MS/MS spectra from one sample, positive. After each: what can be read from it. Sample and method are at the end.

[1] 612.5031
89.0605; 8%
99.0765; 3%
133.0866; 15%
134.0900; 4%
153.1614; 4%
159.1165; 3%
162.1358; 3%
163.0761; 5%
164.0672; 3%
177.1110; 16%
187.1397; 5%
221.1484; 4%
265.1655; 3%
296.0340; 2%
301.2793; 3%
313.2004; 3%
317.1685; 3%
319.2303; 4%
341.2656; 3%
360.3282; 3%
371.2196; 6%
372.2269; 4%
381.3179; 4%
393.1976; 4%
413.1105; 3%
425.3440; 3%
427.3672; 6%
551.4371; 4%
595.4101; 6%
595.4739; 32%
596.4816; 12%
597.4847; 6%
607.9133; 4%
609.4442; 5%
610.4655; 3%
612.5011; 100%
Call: Likely formula C32H66O9 ([M+NH4]+, ion C32H70NO9+). Retention 7.8 min.

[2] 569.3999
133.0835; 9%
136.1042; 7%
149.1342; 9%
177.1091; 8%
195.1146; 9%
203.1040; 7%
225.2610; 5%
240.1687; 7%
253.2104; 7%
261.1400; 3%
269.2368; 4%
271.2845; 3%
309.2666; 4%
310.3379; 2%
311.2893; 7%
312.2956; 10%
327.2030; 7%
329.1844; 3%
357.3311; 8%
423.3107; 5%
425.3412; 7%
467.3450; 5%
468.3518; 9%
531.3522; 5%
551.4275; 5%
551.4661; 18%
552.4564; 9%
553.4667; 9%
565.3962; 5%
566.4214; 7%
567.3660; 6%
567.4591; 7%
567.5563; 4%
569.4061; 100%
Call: Ion formula probably C30H58NaO8+. Another ion of the same compound would help confirm this. Retention 7.8 min.

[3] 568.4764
89.0599; 8%
100.1128; 4%
117.0904; 7% <C6H13O2+>
133.0863; 10%
169.0497; 4% <C8H9O4+>
175.1353; 3%
177.1085; 6%
208.0547; 3%
221.1471; 3%
227.1958; 4%
239.1561; 6%
251.1672; 3%
255.1596; 3% <C14H23O4+>
257.2559; 5%
310.3204; 4%
312.2807; 4% <C23H36+•>
313.2628; 3%
313.3124; 7%
327.2014; 15% <C14H31O8+>
328.1941; 3% <C13H30NO8+>
335.0450; 4%
353.2714; 4%
357.3347; 4%
358.3301; 6%
375.3472; 5% <C22H47O4+>
415.3386; 3%
445.4031; 3%
468.3660; 3%
530.4061; 4%
548.4198; 3%
551.4525; 31% <C30H63O8+>
552.4558; 21%
553.4620; 4%
565.3232; 3%
566.5641; 3%
568.4792; 100% <precursor>
Call: [M+NH4]+ of C30H62O8; a weak lead is CCCCCCCCCCCCCCCCOCCOCCOCCOCCOCCOCCOCCO or something close to it. Class: Organooxygen compounds. This scan alone may not settle the call. Retention 7.8 min.
Structure candidates for C30H62O8 [M+NH4]+, most likely first: 0.60 CCCCCCCCCCCCCCCCOCCOCCOCCOCCOCCOCCOCCO; 0.40 none of these

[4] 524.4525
89.0575; 19%
111.0753; 10%
113.1396; 10%
133.0871; 8%
143.0648; 12%
151.1024; 9%
164.1524; 7%
168.0357; 10%
181.1222; 7% <C11H17O2+>
187.1529; 13%
189.1680; 20%
209.1200; 8%
217.1558; 7%
219.1729; 7% <C15H23O+>
225.2568; 6% <C16H33+>
239.1471; 9% <C10H23O6+>
239.1756; 8%
248.1918; 7%
283.1750; 26% <C12H27O7+>
294.2280; 9% <C14H32NO5+>
297.2237; 9%
311.3240; 8%
313.3038; 13%
328.1612; 8%
345.0436; 6%
407.3199; 7%
429.3181; 7%
449.3288; 9%
465.3740; 8%
468.3706; 8%
477.3714; 6%
481.3379; 7%
507.4245; 100% <C28H59O7+>
508.4257; 32%
521.3271; 6%
524.4475; 35% <precursor>
Call: Ion formula probably C28H62NO7+. Retention 7.8 min.
Structure candidates for C28H58O7 [M+NH4]+, most likely first: 0.21 CCCCCCCCCCCCCCCCOCCOCCOCCOCCOCCOCCO; 0.79 none of these

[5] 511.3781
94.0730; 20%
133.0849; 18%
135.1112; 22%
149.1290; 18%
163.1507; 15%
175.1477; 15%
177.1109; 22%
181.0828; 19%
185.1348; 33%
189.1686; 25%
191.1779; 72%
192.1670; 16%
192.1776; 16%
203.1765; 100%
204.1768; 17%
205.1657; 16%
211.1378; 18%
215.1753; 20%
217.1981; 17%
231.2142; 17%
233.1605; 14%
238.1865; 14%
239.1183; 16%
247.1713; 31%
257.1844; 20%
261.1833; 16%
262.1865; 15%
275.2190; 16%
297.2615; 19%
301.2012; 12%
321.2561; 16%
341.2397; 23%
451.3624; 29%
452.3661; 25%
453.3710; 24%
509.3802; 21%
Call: Ion formula C33H51O4+; adduct and structure open. This scan alone may not settle the call. Some main peaks are unassigned, so the spectrum may be mixed. Retention 7.9 min.

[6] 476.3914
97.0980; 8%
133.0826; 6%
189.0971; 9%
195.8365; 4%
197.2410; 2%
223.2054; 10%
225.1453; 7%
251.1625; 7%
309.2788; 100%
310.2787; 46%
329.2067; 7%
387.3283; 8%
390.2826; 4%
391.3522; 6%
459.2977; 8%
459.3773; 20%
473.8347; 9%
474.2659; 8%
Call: Ion formula probably C26H54NO6+. This scan alone may not settle the call. Some main peaks are unassigned, so the spectrum may be mixed. Retention 7.9 min.

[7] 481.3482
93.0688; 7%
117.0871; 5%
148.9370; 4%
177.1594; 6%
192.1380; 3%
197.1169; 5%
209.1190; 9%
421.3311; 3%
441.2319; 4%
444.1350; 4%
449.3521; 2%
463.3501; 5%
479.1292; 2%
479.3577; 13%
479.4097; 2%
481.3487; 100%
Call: Ion formula C26H50NaO6+; adduct and structure open. Another ion of the same compound would help confirm this. Retention 7.9 min.

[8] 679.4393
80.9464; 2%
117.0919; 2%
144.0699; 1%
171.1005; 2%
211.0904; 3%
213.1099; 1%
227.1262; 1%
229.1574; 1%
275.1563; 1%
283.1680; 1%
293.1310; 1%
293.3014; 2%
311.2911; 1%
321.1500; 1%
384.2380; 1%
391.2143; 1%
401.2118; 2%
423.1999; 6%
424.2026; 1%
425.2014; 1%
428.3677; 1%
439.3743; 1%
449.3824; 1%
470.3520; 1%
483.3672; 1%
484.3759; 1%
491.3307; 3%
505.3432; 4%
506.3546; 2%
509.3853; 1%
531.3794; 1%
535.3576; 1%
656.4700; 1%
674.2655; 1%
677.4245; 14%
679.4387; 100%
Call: Ion formula C36H64NaO10+; adduct and structure open. This scan alone may not settle the call. Retention 8.0 min.

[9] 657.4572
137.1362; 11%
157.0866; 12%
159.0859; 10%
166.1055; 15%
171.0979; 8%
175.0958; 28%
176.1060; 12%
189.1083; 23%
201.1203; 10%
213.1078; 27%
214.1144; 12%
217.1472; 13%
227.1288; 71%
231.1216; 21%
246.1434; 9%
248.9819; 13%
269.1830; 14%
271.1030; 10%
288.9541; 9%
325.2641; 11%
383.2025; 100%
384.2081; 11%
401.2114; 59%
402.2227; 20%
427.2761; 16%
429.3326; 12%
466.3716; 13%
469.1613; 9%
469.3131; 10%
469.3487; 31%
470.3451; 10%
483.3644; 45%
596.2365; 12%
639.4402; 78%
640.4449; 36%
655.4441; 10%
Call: Ion formula C36H65O10+; adduct and structure open. This scan alone may not settle the call. Some main peaks are unassigned, so the spectrum may be mixed. Retention 8.0 min.

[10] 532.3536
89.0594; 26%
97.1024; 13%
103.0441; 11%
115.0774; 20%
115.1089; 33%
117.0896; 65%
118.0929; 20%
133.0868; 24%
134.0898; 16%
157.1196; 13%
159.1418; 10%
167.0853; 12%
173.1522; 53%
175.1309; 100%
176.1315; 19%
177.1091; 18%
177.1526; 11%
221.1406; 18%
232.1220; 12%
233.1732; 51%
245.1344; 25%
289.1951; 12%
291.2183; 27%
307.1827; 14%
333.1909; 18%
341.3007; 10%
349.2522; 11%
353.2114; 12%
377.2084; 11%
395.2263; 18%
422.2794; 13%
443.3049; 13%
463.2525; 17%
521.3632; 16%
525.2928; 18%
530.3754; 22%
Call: By mass alone: 89.0594 C4H9O2+. Commonly read as 89.0594 (polyethylene glycol unit), though other structures fit. Formula: undetermined. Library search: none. Retention 8.1 min.

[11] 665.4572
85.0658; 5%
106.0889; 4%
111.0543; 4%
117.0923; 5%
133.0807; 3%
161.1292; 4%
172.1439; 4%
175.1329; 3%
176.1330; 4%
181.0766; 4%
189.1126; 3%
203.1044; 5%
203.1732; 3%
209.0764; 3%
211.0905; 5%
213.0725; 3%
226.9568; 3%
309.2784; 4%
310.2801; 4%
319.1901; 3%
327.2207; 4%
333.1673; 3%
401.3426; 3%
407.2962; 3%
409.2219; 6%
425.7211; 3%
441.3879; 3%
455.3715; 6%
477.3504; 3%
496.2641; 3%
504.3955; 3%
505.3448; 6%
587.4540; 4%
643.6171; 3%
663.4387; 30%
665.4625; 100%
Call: Ion formula C36H66NaO9+; adduct and structure open. Another ion of the same compound would help confirm this. Retention 8.1 min.

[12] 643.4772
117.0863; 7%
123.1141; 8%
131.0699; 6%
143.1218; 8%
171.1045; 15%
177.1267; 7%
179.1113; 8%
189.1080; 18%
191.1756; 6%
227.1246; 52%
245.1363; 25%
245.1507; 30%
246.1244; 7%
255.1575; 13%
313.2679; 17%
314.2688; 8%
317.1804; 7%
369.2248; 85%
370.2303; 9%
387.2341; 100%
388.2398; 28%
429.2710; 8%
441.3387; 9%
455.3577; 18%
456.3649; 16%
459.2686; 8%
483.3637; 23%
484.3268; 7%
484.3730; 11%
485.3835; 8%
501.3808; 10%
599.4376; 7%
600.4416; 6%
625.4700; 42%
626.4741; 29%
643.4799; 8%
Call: Ion formula probably C36H67O9+. This scan alone may not settle the call. Retention 8.2 min.

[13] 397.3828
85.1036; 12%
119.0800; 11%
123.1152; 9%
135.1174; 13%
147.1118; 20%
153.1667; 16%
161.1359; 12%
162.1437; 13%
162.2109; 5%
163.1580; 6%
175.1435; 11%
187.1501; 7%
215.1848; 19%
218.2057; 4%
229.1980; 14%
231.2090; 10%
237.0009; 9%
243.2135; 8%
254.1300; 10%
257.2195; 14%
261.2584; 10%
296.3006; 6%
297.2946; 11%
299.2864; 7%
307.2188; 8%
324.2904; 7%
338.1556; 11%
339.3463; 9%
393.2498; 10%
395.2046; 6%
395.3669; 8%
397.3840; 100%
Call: Ion formula probably C29H49+. This scan alone may not settle the call. Some main peaks are unassigned, so the spectrum may be mixed. Retention 8.2 min.

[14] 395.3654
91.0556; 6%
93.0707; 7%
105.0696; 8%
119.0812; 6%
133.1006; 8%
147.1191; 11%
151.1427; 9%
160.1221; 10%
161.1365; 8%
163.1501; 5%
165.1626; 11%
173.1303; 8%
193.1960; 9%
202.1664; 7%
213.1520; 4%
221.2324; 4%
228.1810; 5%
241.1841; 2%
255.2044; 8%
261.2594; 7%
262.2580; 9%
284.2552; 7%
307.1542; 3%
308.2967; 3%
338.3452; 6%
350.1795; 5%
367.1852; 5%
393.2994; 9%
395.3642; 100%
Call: Ion formula C29H47+; adduct and structure open. This scan alone may not settle the call. Retention 8.3 min.

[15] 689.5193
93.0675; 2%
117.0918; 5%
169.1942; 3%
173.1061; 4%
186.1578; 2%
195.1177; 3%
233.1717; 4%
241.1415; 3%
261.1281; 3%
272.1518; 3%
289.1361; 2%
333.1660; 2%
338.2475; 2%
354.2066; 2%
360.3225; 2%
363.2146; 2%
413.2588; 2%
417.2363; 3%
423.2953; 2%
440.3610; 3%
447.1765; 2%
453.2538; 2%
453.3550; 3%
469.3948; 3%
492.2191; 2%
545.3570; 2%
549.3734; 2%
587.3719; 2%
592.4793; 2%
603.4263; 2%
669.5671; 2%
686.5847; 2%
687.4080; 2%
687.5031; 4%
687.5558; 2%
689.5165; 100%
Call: Ion formula probably C36H74NaO10+. Another ion of the same compound would help confirm this. Retention 8.3 min.

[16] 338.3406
93.0688; 3% <C7H9+>
95.0868; 2%
97.1009; 2% <C7H13+>
98.0970; 1% <C6H12N+>
111.1195; 2%
114.0937; 1%
121.1020; 3% <C9H13+>
123.1237; 1%
125.0962; 1% <C8H13O+>
127.1094; 1%
128.1051; 2%
129.1030; 1%
135.1192; 2%
137.1329; 1% <C10H17+>
149.1365; 2%
153.1290; 1%
156.1407; 1%
163.1426; 2%
170.1517; 1%
179.1732; 2%
212.1993; 2% <C13H26NO+>
221.2272; 2% <C16H29+>
226.2128; 1%
227.2253; 1%
252.2404; 1%
254.2495; 2% <C16H32NO+>
256.2654; 1%
268.2619; 1% <C17H34NO+>
282.2793; 1% <C18H36NO+>
303.1592; 1%
303.3029; 7% <C22H39+>
303.8290; 1%
321.3139; 11% <C22H41O+>
322.3141; 4%
336.1980; 1%
338.3410; 100% <precursor>
Call: Probably FA 22:1 amide, C22H43NO, as [M+H]+. Retention 8.3 min.

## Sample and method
Organism or sample type: Homo sapiens
Mass spectrometer: maXis
Preparation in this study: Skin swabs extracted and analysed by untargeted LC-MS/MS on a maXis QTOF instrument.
Material: skin swab
Clinical group: healthy
Dataset: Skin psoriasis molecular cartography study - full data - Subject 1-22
